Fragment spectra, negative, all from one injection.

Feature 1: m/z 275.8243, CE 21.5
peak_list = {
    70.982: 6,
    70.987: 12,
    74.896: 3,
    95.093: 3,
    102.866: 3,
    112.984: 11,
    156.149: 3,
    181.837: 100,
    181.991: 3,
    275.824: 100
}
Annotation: Likely inorganic or metal-containing ion. Retention 33.9 min.

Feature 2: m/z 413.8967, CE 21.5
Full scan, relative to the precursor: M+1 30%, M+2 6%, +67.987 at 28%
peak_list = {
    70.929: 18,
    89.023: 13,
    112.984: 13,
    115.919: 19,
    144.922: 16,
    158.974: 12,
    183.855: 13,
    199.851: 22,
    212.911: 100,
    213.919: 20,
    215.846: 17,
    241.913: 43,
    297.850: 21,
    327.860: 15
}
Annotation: Likely inorganic or metal-containing ion. Retention 33.9 min.

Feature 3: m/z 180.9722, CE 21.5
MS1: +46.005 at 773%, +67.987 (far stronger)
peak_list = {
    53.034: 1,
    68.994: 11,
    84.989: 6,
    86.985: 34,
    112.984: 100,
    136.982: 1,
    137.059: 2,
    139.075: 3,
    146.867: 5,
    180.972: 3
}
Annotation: Likely inorganic or metal-containing ion. Retention 33.9 min.

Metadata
Sample origin: Solanum lycopersicum
Acquired on: Thermo Q Exactive Plus Orbitrap
Method: C30 reversed phase, negative mode
Strain: Moneymaker
Material: roots
Treatment: hypoxia (48 h waterlogging)
Extract: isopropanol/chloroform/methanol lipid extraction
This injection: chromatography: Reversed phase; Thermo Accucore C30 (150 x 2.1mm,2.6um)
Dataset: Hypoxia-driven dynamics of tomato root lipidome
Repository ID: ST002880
